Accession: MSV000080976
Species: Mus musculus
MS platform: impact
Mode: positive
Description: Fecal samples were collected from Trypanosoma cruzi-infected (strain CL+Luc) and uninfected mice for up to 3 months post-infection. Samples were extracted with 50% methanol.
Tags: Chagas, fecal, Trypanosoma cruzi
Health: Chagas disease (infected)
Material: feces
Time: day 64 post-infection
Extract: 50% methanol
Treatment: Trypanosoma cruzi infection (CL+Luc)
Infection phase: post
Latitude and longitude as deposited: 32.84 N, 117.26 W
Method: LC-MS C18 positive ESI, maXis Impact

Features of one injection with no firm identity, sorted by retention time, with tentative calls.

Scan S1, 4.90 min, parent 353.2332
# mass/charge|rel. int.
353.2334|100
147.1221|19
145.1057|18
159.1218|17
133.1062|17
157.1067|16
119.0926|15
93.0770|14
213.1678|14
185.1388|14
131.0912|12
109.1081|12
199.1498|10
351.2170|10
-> Ion formula probably C20H33O5+.

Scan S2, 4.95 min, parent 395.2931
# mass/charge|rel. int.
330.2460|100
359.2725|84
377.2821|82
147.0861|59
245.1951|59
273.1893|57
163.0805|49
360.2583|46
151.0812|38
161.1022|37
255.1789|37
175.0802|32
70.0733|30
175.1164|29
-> Ion formula C22H39N2O4+; adduct and structure open. This scan alone may not settle the call. Some main peaks are unassigned, so the spectrum may be mixed.

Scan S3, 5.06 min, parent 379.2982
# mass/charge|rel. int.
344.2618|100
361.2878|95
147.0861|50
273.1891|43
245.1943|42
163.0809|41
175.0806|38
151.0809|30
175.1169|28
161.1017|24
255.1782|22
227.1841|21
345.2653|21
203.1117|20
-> Ion formula probably C22H39N2O3+. This scan alone may not settle the call. Some main peaks are unassigned, so the spectrum may be mixed.

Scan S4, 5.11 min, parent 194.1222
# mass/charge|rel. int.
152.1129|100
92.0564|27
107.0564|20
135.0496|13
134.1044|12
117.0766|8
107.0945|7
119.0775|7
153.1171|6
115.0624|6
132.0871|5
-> Precursor loses C2H2O to 152.1129, C3H9N to 135.0496. No formula scored well. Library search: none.

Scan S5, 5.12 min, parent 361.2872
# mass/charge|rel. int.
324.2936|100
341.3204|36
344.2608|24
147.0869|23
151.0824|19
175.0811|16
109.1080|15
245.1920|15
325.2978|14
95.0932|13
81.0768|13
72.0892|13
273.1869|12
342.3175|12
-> Ion formula C22H37N2O2+; adduct and structure open. This scan alone may not settle the call. Some main peaks are unassigned, so the spectrum may be mixed.

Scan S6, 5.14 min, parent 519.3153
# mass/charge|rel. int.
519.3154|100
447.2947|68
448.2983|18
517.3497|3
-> Likely formula C24H48O10 ([M+Na]+, ion C24H48NaO10+). Class: Carboxylic acids and derivatives. (p = 0.85).
Possible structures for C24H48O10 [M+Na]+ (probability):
- CC(O)COC(C)COC(C)COC(C)COC(C)COC(C)COC(C)COCCC(=O)O, p=0.22
- CC(O)COC(C)COC(C)COC(C)COC(C)COC(C)COC(C)COC(C)C(=O)O (in silico), p=0.04
- CCCCCCCOCCOCCOCCOCCOCCOCCOCCOCCC(=O)O, p=0.03
- CC(CO)OCC(C)OCC(C)OCC(C)OCC(C)OCC(C)OCC(C)OCCC(=O)O (in silico), p=0.03
- none of these, p=0.68

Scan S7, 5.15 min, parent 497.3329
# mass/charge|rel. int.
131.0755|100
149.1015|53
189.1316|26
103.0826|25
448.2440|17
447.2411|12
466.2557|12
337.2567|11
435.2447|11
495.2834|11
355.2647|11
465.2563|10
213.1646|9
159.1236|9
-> Ion formula probably C24H49O10+. This ion alone may not settle the call. Some main peaks are unassigned, so the spectrum may be mixed.

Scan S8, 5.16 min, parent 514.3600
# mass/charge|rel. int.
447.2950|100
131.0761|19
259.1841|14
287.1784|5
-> Likely formula C24H48O10 ([M+NH4]+, ion C24H52NO10+). This scan alone may not settle the call. (p = 0.72).
Possible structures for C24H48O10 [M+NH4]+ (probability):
- CC(O)COC(C)COC(C)COC(C)COC(C)COC(C)COC(C)COC(C)C(=O)O (in silico), p=0.13
- none of these, p=0.87
Fragment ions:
- 447.2950 C23H43O8+

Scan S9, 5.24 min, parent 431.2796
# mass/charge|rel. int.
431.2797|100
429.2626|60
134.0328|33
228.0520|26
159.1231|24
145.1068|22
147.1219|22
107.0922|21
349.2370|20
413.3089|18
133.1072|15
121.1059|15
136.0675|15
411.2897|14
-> Ion formula C24H40NaO5+; adduct and structure open. This scan alone may not settle the call.

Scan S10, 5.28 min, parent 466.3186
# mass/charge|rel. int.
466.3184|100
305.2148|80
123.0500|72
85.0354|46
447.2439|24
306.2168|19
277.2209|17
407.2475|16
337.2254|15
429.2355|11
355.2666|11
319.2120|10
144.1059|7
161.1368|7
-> Likely formula C26H43NO6 ([M+H]+, ion C26H44NO6+).

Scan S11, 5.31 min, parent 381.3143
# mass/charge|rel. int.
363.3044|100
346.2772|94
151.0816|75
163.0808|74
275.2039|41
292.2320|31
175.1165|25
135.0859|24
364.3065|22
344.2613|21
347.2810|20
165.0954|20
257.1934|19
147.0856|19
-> Ion formula probably C22H41N2O3+. Some main peaks are unassigned, so the spectrum may be mixed.

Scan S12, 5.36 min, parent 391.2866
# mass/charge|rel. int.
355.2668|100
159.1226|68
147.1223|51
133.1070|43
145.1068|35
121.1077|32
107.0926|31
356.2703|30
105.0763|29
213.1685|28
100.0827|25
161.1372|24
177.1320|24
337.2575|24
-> Likely formula C24H38O4 ([M+H]+, ion C24H39O4+). Some main peaks are unassigned, so the spectrum may be mixed.

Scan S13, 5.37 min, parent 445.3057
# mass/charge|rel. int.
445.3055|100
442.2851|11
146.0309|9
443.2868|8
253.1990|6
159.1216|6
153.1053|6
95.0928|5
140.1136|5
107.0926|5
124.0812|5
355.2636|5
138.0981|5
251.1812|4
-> Ion formula probably C24H42N2NaO4+. This ion alone may not settle the call.

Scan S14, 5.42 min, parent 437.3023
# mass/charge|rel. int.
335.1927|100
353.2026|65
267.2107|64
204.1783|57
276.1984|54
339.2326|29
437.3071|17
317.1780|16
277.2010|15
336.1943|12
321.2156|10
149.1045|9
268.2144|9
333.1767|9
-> Ion formula C27H42NaO3+; adduct and structure open. This ion alone may not settle the call. Some main peaks are unassigned, so the spectrum may be mixed.

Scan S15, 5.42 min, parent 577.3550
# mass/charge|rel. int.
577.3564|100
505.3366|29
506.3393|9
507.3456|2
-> Likely formula C27H54O11 ([M+Na]+, ion C27H54NaO11+). This ion alone may not settle the call. (p = 0.75)

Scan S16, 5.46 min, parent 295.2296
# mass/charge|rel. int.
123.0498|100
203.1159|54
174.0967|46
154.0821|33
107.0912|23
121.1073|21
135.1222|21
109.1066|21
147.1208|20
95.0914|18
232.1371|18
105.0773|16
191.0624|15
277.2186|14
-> Precursor loses H2O to 277.2186. No formula scored well. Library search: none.

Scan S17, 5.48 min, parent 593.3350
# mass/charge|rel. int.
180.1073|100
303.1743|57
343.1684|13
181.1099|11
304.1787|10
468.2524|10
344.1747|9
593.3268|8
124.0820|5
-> Ion formula C33H45N4O6+; adduct and structure open.

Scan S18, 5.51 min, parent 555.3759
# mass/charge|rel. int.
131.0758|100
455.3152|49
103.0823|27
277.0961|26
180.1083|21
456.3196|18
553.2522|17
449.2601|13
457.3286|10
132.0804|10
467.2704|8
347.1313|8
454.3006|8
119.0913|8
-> Ion formula probably C27H55O11+. This ion alone may not settle the call. Some main peaks are unassigned, so the spectrum may be mixed.

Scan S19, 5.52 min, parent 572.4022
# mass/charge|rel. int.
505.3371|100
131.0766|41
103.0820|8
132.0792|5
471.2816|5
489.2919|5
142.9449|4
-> Likely formula C27H54O11 ([M+NH4]+, ion C27H58NO11+). Class: Organooxygen compounds. This scan alone may not settle the call. (p = 0.90).
Possible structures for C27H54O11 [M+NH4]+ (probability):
- CC(O)COC(C)COC(C)COC(C)COC(C)COC(C)COC(C)COC(C)COC(C)C(=O)O (in silico), p=0.19
- CC(O)COC(C)COC(C)COC(C)C(=O)OC(C)COC(C)COC(C)COC(C)COC(C)CO, p=0.06
- CC(O)COC(C)COC(C)COC(C)COC(C)COC(C)COC(C)COC(C)COCCC(=O)O, p=0.03
- none of these, p=0.72
Fragment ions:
- 505.3371 C26H49O9+
- 471.2816 C21H43O11+

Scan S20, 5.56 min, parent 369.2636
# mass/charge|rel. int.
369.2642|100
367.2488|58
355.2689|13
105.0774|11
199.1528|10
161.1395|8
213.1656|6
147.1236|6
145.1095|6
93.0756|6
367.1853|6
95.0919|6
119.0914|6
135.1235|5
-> Ion formula probably C21H37O5+. This scan alone may not settle the call.

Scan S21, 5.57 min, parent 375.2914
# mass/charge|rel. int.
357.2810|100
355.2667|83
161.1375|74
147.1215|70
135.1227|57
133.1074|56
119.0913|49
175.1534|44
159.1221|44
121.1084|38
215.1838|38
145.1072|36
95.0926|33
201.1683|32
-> Ion formula C24H39O3+; adduct and structure open. Some main peaks are unassigned, so the spectrum may be mixed.

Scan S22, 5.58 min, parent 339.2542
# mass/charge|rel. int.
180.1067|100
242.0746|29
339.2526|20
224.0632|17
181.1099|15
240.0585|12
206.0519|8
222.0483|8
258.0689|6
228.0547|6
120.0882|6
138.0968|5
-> Ion formula probably C18H36NaO4+. This ion alone may not settle the call. Some main peaks are unassigned, so the spectrum may be mixed.

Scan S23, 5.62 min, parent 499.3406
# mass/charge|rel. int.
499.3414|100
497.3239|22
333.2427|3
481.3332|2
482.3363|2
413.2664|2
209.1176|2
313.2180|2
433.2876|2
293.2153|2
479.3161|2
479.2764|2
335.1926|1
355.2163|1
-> Ion formula probably C29H48NaO5+. This scan alone may not settle the call.

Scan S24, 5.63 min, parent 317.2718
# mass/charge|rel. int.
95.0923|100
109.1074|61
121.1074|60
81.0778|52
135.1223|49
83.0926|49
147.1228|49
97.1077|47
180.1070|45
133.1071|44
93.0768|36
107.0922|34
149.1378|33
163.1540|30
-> Likely formula C18H36O4 ([M+H]+, ion C18H37O4+). Some main peaks are unassigned, so the spectrum may be mixed.

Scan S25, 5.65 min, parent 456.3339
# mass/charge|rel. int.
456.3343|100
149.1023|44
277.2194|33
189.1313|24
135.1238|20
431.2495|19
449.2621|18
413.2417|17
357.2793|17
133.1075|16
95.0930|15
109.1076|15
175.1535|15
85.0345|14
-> Ion formula C25H46NO6+; adduct and structure open. This scan alone may not settle the call.

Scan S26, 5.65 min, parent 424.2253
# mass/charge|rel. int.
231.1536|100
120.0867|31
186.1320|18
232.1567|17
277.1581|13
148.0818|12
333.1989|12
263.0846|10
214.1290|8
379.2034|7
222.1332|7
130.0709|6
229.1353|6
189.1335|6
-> Ion formula C24H30N3O4+; adduct and structure open. This scan alone may not settle the call. Some main peaks are unassigned, so the spectrum may be mixed.

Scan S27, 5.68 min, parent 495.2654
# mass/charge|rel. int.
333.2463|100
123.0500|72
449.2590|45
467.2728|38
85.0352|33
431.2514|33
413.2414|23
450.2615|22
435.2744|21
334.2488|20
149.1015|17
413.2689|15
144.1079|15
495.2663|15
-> Precursor loses CO to 467.2728, CH2O2 to 449.2590, CH2O2 + H2O to 431.2514. No formula scored well. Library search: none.

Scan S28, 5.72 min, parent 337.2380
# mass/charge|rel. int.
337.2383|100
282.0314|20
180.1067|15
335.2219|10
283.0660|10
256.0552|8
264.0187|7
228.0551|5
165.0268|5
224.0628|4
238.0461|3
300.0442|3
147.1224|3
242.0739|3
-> Ion formula probably C20H33O4+. This scan alone may not settle the call.

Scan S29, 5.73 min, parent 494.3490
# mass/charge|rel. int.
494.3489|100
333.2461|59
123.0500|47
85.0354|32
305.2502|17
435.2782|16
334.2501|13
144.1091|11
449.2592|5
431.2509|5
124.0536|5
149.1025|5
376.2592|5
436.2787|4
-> Ion formula probably C28H48NO6+. This scan alone may not settle the call.
